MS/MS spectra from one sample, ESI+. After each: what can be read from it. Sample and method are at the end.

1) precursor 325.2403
# over 25%
307.2302 [C19H31O3+ loss of H2O] 279.2361 [C18H31O2+ loss of CH2O2] 195.1421 153.0948
# 5 to 25%
308.2332 280.2343 251.2413 223.1740 209.1559 [C13H21O2+] 197.1582 196.1497 195.1792 155.1107 139.1158 135.1208 131.0909 125.0640 123.0501 121.1054 107.0907 95.0905 85.1071
# up to 5%
289.2175 [C19H29O2+ loss of 2 H2O] 210.1608 167.1521 139.0797 111.1252 93.0752
Call: Best ion formula, uncertain: C19H33O4+. tR 378 s.

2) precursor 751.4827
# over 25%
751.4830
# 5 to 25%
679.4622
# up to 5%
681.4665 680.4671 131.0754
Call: Best ion formula, uncertain: C36H72NaO14+. This ion alone may not settle the call. tR 380 s.

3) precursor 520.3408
# over 25%
184.0779 [C12H10NO+]
# 5 to 25%
483.3084 467.2705 449.2597 431.2480 185.0811
# up to 5%
518.3884 518.3547 517.3539 483.8101 450.2650 413.2374 125.0052 86.1020
Call: Ion C26H51NO7P+, likely [M+H]+ of C26H50NO7P; structure open. Class: Glycerophospholipids. A better scan would help confirm this. tR 382 s.

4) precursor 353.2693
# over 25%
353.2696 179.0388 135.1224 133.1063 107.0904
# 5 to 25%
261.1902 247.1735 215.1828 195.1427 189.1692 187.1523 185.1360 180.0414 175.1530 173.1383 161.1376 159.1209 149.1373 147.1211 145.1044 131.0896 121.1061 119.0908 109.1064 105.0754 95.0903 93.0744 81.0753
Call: Best ion formula, uncertain: C21H37O4+. A better scan would help confirm this. Some main peaks are unassigned, so the spectrum may be mixed. tR 383 s.

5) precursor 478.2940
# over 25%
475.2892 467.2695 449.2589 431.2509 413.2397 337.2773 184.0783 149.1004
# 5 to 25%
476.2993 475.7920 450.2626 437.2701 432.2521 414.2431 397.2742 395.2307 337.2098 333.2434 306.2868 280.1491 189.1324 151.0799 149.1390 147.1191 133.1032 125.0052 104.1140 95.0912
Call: Best ion formula, uncertain: C23H45NO7P+. tR 384 s.

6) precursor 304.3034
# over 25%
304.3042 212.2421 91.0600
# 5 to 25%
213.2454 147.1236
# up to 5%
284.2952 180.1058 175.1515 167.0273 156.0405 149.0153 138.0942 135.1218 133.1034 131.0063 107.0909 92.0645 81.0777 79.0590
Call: Composition C21H38N+; not identified further. A better scan would help confirm this. Some main peaks are unassigned, so the spectrum may be mixed. tR 388 s.

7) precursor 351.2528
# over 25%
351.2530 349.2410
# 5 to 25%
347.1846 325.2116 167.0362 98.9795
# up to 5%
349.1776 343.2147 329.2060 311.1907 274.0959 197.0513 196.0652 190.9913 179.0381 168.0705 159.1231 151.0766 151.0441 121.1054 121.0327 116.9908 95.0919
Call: Composition C19H36NaO4+; not identified further. This ion alone may not settle the call. tR 393 s.

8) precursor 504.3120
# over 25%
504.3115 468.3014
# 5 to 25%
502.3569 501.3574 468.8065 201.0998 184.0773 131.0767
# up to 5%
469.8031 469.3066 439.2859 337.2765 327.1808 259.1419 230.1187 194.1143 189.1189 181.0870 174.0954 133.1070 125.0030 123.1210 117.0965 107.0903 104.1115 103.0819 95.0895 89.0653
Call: Best ion formula, uncertain: C25H47NO7P+. Possibly formed in the source. tR 394 s.

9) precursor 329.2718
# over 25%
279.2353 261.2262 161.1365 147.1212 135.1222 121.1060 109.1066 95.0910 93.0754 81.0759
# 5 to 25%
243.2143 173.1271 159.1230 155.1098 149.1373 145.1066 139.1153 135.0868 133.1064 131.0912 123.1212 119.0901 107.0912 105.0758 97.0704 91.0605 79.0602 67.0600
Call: Composition C19H37O4+; not identified further. Some main peaks are unassigned, so the spectrum may be mixed. tR 395 s.

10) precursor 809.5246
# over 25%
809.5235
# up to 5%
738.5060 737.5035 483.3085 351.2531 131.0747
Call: Ion C39H78NaO15+, likely [M+Na]+ of C39H78O15; structure open. This ion alone may not settle the call. tR 397 s.

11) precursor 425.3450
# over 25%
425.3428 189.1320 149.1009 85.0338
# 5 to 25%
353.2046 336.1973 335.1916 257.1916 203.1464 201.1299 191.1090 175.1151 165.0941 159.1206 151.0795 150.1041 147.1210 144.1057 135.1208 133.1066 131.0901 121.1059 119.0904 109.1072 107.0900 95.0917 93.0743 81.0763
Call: Best ion formula, uncertain: C29H45O2+. Some main peaks are unassigned, so the spectrum may be mixed. tR 402 s.

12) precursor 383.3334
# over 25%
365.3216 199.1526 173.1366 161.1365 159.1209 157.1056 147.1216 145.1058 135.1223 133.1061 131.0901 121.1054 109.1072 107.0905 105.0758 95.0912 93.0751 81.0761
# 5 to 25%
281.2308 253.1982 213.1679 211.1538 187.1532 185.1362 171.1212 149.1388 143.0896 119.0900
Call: Composition C27H43O+; not identified further. Some main peaks are unassigned, so the spectrum may be mixed. tR 403 s.

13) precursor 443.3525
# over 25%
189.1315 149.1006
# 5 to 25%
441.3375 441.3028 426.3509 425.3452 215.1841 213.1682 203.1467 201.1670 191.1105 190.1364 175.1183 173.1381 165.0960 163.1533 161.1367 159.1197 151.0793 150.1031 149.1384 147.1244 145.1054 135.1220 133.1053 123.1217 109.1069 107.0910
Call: Best ion formula, uncertain: C29H47O3+. A better scan would help confirm this. Some main peaks are unassigned, so the spectrum may be mixed. tR 405 s.

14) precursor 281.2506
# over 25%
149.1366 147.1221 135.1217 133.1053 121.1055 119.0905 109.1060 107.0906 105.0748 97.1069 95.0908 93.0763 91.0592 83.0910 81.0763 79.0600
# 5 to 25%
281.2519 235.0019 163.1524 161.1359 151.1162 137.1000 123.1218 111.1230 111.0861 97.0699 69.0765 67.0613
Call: Composition C18H33O2+; not identified further. Some main peaks are unassigned, so the spectrum may be mixed. tR 406 s.

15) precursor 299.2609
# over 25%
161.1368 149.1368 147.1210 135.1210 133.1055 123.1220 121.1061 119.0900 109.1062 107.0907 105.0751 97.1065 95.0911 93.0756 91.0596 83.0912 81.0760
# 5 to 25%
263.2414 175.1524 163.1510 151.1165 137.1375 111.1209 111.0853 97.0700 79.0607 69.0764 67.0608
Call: Composition C18H35O3+; not identified further. A better scan would help confirm this. Some main peaks are unassigned, so the spectrum may be mixed. tR 407 s.

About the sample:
Organism: Mus musculus
Instrument: impact
Preparation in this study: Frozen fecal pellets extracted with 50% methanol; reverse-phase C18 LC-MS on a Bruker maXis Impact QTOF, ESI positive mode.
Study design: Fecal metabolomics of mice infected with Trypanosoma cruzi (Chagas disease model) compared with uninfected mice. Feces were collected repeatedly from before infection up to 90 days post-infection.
Sample: infection phase: post; latitude and longitude as deposited: 32.84 N, 117.26 W; treatment: Trypanosoma cruzi infection (CL+Luc); method: LC-MS C18 positive ESI, maXis Impact; material: feces; time: day 35 post-infection; health: Chagas disease (infected); extract: 50% methanol
Repository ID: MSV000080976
